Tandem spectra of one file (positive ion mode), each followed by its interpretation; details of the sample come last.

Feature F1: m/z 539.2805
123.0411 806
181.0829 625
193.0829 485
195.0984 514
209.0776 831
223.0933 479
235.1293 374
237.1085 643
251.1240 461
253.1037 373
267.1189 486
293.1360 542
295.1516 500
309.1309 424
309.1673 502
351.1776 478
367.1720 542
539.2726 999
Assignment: Ranked ion formulas (unconfirmed): C26H44NaO10+ (score 0.12, explains 100%). Observed at 430 s.

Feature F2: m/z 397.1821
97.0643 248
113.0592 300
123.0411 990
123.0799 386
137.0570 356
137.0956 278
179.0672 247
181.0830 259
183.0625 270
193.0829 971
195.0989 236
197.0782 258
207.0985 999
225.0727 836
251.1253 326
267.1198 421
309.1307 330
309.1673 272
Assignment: Ranked ion formulas (unconfirmed): C18H30NaO8+ (score 0.14, explains 100%). Neutral losses: C6H10O4 to 251.1253. Observed at 444 s.

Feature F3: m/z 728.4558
83.0485 155 C5H7O+
116.0696 74 C5H10NO2+
116.1056 88 C6H14NO+
123.0404 119
129.8589 48
139.0736 56
158.1170 999 C8H16NO2+
181.0832 78
182.0858 45
195.0980 88
209.0765 132
223.0915 87
239.1246 53
253.1373 65
267.1198 74
295.1502 62
366.1964 49
602.0193 47
Assignment: C38H66NO12+; most likely C38H65NO12 as [M+H]+. No structure assigned. (p = 0.87). Observed at 449 s.
Structure candidates for C38H65NO12 [M+H]+, most likely first: CCC1OC(=O)C(C)C(OC2CC(C)(OC)C(O)C(C)O2)C(C)C(OC2OC(C)CC(N(C)C)C2O)C2(C)CC(C)=C(O2)C(C)C(=O)C1(C)OC 0.30; CCC1OC(=O)CC(O)C(C)C(OC2OC(C)CC(N(C)C)C2O)C(C)CC(C)C(=O)C=CC(C)=CC1COC1OC(C)C(O)C(OC)C1OC 0.29; not listed 0.41

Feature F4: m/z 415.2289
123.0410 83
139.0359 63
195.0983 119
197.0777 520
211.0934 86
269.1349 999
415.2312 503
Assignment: Ranked ion formulas (unconfirmed): C19H36NaO8+ (score 0.14, explains 100%). Observed at 467 s.

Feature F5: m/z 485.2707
123.0411 263
139.0724 228 C6H12NaO2+
177.0880 235 C9H14NaO2+
181.0828 365 C8H14NaO3+
183.0622 310 C7H12NaO4+
193.1192 196 C10H18NaO2+
195.0985 412 C9H16NaO3+
235.1296 490 C12H20NaO3+
237.1090 262 C11H18NaO4+
251.1608 414 C13H24NaO3+
253.1404 179 C12H22NaO4+
255.1558 182 C12H24NaO4+
293.1712 786 C15H26NaO4+
307.1869 198 C16H28NaO4+
313.1970 211 C15H30NaO5+
353.1920 303 C17H30NaO6+
425.2873 440
485.2686 999 C23H42NaO9+ (precursor)
Assignment: C23H42NaO9+; most likely C23H42O9 as [M+Na]+. No structure assigned. (p = 0.81). Observed at 470 s.

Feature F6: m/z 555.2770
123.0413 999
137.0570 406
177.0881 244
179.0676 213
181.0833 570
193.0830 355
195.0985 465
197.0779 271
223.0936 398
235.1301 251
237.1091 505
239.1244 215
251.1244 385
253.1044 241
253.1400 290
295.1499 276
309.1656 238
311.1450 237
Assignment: Ranked ion formulas (unconfirmed): C26H44NaO11+ (score 0.13, explains 100%). Observed at 504 s.

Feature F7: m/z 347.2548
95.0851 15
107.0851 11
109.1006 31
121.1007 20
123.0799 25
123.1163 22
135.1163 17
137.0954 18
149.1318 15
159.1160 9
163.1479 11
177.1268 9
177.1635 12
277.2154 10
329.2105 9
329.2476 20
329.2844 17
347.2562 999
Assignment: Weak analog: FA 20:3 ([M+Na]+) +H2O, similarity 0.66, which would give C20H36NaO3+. Ranked ion formulas (unconfirmed): C22H35O3+ (score 0.72, explains 91%); C17H35N2O5+ (score 0.13, explains 77%); C20H36NaO3+ (score 0.08, explains 85%). Assuming C22H35O3+: peaks explained: 329.2476 C22H33O2+, 277.2154 C18H29O2+, 177.1635 C13H21+, 177.1268 C12H17O+, 163.1479 C12H19+, 159.1160 C12H15+, 149.1318 C11H17+, 137.0954 C9H13O+, 135.1163 C10H15+, 123.1163 C9H15+, 121.1007 C9H13+, 109.1006 C8H13+, 107.0851 C8H11+, 95.0851 C7H11+. Observed at 556 s.

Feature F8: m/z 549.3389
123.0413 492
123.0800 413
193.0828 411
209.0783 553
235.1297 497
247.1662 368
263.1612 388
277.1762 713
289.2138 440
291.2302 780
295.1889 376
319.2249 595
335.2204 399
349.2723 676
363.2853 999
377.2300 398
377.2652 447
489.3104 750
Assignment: Unknown. Observed at 581 s.

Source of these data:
MS platform: LTQ Orbitrap Elite
Run type: standard
Material: sea spray aerosol on filter
Dataset: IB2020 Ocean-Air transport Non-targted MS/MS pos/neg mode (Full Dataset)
